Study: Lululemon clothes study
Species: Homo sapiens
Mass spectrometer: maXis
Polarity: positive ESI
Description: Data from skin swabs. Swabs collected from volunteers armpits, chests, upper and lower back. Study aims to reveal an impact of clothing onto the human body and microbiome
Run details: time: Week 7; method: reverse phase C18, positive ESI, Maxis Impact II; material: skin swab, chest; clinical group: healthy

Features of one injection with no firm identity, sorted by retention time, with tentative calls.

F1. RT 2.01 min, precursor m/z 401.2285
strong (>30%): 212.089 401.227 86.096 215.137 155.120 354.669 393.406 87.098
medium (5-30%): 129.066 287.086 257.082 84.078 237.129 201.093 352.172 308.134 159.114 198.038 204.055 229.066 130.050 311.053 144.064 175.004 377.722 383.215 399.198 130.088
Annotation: Tentative formulas, best first: C19H33N2O7+ 0.44. By mass alone: 86.096 C5H12N+.

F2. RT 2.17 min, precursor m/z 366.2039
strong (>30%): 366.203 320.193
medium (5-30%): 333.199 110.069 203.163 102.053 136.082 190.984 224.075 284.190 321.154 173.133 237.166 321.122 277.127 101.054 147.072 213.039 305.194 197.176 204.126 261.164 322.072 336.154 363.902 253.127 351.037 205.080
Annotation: Ion formula probably C18H28N3O5+. This spectrum alone may not be enough to confirm it.

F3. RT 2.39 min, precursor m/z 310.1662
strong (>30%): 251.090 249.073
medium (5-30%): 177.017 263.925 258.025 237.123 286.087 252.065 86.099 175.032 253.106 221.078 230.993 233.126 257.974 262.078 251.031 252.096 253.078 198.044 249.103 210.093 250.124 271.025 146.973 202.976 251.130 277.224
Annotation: Tentatively Sinapine, COc1cc(C=CC(=O)OCC[N+](C)(C)C)cc(OC)c1O (C16H24NO5, [M]+). Some main peaks are unassigned, so the spectrum may be mixed.
